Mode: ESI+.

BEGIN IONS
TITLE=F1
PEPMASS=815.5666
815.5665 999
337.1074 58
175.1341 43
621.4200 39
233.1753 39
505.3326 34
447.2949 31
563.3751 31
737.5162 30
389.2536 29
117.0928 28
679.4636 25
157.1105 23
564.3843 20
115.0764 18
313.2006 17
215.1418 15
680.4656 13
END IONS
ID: Mass differences fit C6H6 to 737.5162. Ion formula probably C46H81NaO8P+. This ion alone may not settle the call. Estimated probability 0.60. Observed at 9.8 min.

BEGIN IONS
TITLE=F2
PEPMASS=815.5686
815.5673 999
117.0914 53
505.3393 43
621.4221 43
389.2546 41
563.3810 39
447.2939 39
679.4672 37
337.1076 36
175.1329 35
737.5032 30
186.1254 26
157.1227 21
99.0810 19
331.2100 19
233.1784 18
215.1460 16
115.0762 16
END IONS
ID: Not annotated. Observed at 9.8 min.

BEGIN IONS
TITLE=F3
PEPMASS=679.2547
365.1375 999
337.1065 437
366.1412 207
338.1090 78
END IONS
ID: Ranked ion formulas (unconfirmed): C40H39O10+ (100% of fragment height). Observed at 9.8 min.

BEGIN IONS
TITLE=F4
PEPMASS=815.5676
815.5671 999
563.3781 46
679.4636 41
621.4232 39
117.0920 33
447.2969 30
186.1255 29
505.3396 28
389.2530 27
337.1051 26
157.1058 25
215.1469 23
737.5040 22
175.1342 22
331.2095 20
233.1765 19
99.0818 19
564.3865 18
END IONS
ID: Ion formula probably C46H81NaO8P+. This ion alone may not settle the call. Estimated probability 0.77. Observed at 9.9 min.

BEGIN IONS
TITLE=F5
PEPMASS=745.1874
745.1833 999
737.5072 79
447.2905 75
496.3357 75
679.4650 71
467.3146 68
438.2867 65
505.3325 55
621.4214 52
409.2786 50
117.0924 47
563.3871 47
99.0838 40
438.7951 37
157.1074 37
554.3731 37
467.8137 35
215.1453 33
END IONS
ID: Not annotated. Observed at 10.1 min.

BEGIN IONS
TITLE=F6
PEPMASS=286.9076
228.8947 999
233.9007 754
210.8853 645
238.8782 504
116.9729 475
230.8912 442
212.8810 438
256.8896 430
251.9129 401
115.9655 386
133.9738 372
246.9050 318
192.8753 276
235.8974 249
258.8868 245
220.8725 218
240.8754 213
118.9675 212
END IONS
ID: Reads as inorganic or metal-containing ion. Estimated probability 0.80. Observed at 10.2 min.

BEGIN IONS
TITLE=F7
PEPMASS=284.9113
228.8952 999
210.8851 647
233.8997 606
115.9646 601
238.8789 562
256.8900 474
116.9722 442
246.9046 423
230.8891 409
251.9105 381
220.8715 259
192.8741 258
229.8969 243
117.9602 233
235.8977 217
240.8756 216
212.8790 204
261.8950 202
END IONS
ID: Reads as inorganic or metal-containing ion. Estimated probability 0.80. Observed at 10.2 min.

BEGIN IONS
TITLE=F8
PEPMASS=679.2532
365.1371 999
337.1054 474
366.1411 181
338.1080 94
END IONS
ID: Ranked ion formulas (unconfirmed): C40H39O10+ (96% of fragment height). Observed at 10.4 min.

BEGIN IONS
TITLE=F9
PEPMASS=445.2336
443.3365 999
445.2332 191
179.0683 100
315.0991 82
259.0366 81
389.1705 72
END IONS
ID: Ion formula probably C20H39NaO7P+. Much of the strong signal is not assigned to this ion. Observed at 10.4 min.

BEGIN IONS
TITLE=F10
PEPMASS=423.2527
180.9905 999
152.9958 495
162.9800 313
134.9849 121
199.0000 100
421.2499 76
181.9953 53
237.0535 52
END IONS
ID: [M+H]+ of C20H39O7P; best candidate, uncertain: dibutyl 2-dibutoxyphosphorylbutanedioate, CCCCOC(=O)CC(C(=O)OCCCC)P(=O)(OCCCC)OCCCC. A better scan would help confirm this. Estimated probability 0.58. Observed at 10.6 min.
Structure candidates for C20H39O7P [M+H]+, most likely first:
dibutyl 2-dibutoxyphosphorylbutanedioate, CCCCOC(=O)CC(C(=O)OCCCC)P(=O)(OCCCC)OCCCC 58%
other 42%

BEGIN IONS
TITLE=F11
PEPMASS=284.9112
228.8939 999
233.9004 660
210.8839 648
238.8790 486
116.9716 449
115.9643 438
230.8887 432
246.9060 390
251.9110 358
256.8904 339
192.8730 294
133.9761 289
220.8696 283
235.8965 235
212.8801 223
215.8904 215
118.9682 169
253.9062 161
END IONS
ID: Reads as inorganic or metal-containing ion. Estimated probability 0.80. Observed at 10.8 min.

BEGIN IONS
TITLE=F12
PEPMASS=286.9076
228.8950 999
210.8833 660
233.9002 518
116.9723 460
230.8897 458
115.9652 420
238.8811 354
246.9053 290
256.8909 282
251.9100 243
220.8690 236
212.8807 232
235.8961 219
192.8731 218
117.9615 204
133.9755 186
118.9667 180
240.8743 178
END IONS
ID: Reads as inorganic or metal-containing ion. Estimated probability 0.80. Observed at 10.8 min.

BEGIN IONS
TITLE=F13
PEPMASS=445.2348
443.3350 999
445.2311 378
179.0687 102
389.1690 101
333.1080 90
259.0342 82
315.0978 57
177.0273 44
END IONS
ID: Mass differences fit C4H8 to 389.1690. Ion formula probably C20H39NaO7P+. Much of the strong signal is not assigned to this ion. Observed at 10.9 min.

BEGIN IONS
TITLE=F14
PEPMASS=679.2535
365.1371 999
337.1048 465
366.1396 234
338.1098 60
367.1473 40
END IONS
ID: Ranked ion formulas (unconfirmed): C40H39O10+ (100% of fragment height). Observed at 10.9 min.

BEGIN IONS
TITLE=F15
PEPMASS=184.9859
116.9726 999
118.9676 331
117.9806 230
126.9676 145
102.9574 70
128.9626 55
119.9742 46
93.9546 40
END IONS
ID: Reads as inorganic or metal-containing ion. Estimated probability 0.80. Observed at 11.1 min.

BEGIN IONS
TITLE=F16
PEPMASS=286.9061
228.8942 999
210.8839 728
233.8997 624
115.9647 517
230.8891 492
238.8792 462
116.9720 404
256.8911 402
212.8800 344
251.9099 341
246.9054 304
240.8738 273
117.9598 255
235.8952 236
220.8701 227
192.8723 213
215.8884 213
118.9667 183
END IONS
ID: Reads as inorganic or metal-containing ion. Estimated probability 0.80. Observed at 11.2 min.

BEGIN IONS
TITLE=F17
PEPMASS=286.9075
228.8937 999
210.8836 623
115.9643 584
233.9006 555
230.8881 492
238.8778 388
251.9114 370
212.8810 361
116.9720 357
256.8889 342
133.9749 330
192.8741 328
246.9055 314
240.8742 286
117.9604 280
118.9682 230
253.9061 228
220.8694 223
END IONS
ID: Reads as inorganic or metal-containing ion. Estimated probability 0.80. Observed at 11.3 min.

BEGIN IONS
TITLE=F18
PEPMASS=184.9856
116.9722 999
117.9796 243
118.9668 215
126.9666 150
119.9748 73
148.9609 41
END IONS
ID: Reads as inorganic or metal-containing ion. Estimated probability 0.80. Observed at 11.4 min.

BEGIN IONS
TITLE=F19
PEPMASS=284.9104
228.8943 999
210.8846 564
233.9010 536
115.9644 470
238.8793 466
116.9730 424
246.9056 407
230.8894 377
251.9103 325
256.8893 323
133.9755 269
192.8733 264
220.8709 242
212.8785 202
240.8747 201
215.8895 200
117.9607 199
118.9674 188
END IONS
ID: Reads as inorganic or metal-containing ion. Estimated probability 0.80. Observed at 11.4 min.

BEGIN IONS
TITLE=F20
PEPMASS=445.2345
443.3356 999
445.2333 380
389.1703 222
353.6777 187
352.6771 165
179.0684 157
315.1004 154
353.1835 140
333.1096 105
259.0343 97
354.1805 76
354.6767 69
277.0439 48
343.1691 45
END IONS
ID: Mass differences fit C4H8 to 389.1703. Ion formula probably C20H39NaO7P+. Observed at 11.4 min.

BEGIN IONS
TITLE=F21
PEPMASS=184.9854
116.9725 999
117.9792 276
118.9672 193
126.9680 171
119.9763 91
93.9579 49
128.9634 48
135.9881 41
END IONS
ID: Reads as inorganic or metal-containing ion. Estimated probability 0.80. Observed at 11.5 min.

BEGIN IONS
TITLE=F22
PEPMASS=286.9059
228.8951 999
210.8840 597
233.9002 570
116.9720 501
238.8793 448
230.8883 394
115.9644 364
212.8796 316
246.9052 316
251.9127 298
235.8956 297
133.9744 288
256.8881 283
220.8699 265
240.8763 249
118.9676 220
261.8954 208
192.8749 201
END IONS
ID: Reads as inorganic or metal-containing ion. Estimated probability 0.80. Observed at 11.6 min.

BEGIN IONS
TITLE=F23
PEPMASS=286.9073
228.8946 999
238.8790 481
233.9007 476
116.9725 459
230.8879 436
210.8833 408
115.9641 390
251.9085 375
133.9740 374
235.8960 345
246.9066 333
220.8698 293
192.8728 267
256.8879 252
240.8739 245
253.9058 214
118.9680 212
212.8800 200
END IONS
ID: Reads as inorganic or metal-containing ion. Estimated probability 0.80. Observed at 11.7 min.

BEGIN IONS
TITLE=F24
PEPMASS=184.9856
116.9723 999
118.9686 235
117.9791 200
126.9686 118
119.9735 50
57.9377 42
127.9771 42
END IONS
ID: Reads as inorganic or metal-containing ion. Estimated probability 0.80. Observed at 11.8 min.

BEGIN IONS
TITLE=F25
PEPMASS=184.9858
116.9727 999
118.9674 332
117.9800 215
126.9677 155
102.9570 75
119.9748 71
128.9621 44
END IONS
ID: Reads as inorganic or metal-containing ion. Estimated probability 0.80. Observed at 11.8 min.

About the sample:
Organism or sample type: Homo sapiens
Instrument: maXis
Study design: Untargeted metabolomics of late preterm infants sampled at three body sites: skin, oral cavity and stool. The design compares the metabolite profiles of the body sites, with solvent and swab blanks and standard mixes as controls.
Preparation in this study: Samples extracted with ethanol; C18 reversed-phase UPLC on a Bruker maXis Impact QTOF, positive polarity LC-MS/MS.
Method: C18 RP-UPLC maXis Impact positive mode
Material: feces
Clinical group: healthy late preterm infant
